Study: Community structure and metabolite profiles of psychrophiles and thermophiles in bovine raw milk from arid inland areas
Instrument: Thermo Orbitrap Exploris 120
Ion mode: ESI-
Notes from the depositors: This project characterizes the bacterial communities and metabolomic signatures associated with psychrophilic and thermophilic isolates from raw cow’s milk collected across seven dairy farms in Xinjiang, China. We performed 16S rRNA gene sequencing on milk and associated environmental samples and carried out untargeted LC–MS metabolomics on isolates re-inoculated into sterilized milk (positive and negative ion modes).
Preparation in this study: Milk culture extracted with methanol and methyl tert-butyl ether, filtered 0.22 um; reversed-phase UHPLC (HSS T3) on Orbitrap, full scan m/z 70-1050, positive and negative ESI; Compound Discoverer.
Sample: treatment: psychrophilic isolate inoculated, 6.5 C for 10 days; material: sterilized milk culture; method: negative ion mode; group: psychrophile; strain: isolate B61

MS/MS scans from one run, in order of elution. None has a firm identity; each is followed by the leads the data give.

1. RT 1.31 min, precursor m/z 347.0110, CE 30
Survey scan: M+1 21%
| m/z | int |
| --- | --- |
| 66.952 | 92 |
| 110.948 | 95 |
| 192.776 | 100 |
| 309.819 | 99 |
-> Reads as inorganic or metal-containing ion.

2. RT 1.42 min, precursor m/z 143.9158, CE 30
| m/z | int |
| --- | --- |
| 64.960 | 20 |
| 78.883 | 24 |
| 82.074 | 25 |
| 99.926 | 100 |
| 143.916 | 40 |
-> Reads as inorganic or metal-containing ion.

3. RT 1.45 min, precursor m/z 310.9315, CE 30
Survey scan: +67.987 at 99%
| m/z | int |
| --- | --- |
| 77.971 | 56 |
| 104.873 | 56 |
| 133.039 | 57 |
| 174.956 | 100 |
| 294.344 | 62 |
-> Reads as inorganic or metal-containing ion.

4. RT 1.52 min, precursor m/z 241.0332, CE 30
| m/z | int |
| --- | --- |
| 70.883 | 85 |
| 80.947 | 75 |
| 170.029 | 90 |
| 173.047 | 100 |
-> Ion formula probably C8H10NaO7-. This ion alone may not settle the call. The spectrum may be mixed.

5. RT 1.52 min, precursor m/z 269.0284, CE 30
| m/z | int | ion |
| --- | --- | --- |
| 68.488 | 31 |  |
| 201.041 | 100 | C8H9O6- (loss of CHNaO2) |
| 252.092 | 36 |  |
-> Composition C9H10NaO8-; not identified further. This ion alone may not settle the call. The spectrum may be mixed.

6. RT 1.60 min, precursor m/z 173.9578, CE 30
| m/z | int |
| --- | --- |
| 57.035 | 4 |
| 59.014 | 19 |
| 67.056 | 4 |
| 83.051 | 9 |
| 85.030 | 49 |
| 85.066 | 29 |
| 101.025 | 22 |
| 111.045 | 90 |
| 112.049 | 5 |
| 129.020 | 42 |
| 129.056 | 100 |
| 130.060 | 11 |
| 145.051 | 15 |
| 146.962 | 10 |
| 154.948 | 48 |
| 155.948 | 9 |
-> No annotation. The spectrum may be mixed.

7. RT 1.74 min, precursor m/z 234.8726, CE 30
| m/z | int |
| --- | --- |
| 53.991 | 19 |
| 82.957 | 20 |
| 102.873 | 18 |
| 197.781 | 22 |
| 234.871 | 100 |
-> Reads as inorganic or metal-containing ion.

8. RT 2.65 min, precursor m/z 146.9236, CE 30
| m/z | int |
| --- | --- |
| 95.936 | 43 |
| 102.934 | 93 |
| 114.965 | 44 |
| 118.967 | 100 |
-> Reads as inorganic or metal-containing ion. The spectrum may be mixed.

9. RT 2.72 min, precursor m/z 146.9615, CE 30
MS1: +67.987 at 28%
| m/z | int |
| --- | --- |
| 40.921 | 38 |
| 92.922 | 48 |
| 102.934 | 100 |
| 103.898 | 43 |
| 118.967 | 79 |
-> Reads as inorganic or metal-containing ion.

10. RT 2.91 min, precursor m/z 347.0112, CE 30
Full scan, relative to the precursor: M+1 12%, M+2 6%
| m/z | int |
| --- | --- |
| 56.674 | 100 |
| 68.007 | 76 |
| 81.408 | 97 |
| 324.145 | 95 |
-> Ion formula probably C15H8ClF4O3-. This scan alone may not settle the call. Much of the strong signal is not assigned to this ion.

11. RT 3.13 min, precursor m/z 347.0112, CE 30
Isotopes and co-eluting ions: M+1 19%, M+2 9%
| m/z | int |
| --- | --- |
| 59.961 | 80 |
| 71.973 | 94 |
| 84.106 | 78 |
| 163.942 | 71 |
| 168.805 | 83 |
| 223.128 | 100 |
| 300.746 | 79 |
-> Reads as inorganic or metal-containing ion.

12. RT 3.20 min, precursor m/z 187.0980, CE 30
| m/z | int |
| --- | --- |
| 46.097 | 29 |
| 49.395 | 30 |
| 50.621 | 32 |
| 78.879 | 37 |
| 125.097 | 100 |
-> Composition C9H15O4-; not identified further. This scan alone may not settle the call. The spectrum may be mixed.

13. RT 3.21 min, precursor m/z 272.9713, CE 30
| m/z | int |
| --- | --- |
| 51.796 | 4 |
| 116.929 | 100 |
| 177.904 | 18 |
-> Reads as inorganic or metal-containing ion. The spectrum may be mixed.

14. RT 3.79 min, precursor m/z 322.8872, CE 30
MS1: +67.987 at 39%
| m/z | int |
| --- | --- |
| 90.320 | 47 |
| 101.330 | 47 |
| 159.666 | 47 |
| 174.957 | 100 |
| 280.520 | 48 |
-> Reads as inorganic or metal-containing ion. This scan alone may not settle the call.

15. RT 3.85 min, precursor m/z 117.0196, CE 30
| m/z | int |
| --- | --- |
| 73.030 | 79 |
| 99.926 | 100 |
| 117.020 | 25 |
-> [M-H]- of C4H6O4, probably Succinic acid, O=C(O)CCC(=O)O. The spectrum may be mixed.

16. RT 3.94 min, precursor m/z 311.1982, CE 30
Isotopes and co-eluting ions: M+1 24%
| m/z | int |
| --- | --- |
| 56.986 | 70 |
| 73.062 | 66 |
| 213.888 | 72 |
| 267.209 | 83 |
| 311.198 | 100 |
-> Ion formula probably C16H27N2O4-. Much of the strong signal is not assigned to this ion.
